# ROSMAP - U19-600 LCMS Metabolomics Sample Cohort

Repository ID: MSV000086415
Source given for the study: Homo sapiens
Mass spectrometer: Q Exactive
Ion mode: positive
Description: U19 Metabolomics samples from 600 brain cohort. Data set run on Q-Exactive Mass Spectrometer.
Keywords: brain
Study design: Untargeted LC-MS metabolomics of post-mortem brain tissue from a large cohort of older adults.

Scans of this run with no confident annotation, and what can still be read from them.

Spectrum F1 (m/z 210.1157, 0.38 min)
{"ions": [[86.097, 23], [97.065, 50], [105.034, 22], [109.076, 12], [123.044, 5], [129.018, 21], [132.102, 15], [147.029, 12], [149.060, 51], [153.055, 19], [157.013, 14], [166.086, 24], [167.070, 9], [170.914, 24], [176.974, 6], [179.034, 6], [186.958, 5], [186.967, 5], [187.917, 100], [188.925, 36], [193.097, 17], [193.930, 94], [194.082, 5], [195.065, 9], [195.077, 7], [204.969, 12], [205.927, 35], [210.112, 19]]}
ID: Fragments with one fitting formula: 132.102 C6H14NO2+, 86.097 C5H12N+. Formula: undetermined. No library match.

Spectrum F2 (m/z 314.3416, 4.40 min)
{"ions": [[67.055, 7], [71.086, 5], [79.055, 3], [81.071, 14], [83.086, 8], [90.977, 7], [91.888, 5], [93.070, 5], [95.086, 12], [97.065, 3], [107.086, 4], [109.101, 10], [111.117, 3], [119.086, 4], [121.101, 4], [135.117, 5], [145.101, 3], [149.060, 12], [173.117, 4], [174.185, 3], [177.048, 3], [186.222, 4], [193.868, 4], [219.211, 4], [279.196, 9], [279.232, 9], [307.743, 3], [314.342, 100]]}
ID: Ion formula C20H44NO+; adduct and structure open. A better scan would help confirm this.

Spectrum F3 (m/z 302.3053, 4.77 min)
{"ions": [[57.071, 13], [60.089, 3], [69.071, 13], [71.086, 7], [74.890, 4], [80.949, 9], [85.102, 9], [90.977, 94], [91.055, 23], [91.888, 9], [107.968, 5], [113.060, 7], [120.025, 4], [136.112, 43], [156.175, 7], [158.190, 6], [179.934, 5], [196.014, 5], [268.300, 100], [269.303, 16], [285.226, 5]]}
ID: Ion formula C18H40NO2+; adduct and structure open.

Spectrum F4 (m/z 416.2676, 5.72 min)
{"ions": [[57.071, 27, "C4H9+"], [71.086, 26, "C5H11+"], [85.102, 21, "C6H13+"], [89.060, 100, "C4H9O2+"], [90.064, 5], [90.977, 3], [91.888, 11], [107.071, 5, "C4H11O3+"], [119.086, 12, "C9H11+"], [133.086, 33, "C6H13O3+"], [136.018, 3], [151.096, 73, "C6H15O4+"], [152.100, 6], [187.024, 4], [257.248, 5, "C16H33O2+"], [300.925, 3], [319.284, 71], [320.288, 20]]}
ID: Tentatively 2-[2-(2-dodecoxyethoxy)ethoxy]ethyl hydrogen sulfate, CCCCCCCCCCCCOCCOCCOCCOS(=O)(=O)O or a related isomer (C18H38O7S, [M+NH4]+).
Chance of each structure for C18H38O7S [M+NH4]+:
  0.69 2-[2-(2-dodecoxyethoxy)ethoxy]ethyl hydrogen sulfate, CCCCCCCCCCCCOCCOCCOCCOS(=O)(=O)O
  0.31 other

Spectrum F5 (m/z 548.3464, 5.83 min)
{"ions": [[57.071, 22, "C4H9+"], [71.086, 28, "C5H11+"], [72.089, 4], [73.065, 3], [85.102, 16, "C6H13+"], [86.105, 3], [87.045, 5, "C4H7O2+"], [89.060, 100, "C4H9O2+"], [90.064, 11], [97.102, 3], [121.065, 10, "C8H9O+"], [122.068, 3], [133.086, 51, "C6H13O3+"], [134.089, 7], [165.091, 6, "C10H13O2+"], [177.112, 13, "C8H17O4+"], [247.206, 4], [248.209, 4], [257.247, 5, "C16H33O2+"], [283.175, 7, "C12H27O7+"], [291.232, 3], [292.235, 6], [451.363, 16], [452.367, 5]]}
ID: Tentatively CCCCCCCCCCCCOCCOCCOCCOCCOCCOCCOS(=O)(=O)O or a related isomer (C24H50O10S, [M+NH4]+).
Chance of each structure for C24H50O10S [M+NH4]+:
  0.56 CCCCCCCCCCCCOCCOCCOCCOCCOCCOCCOS(=O)(=O)O
  0.44 other
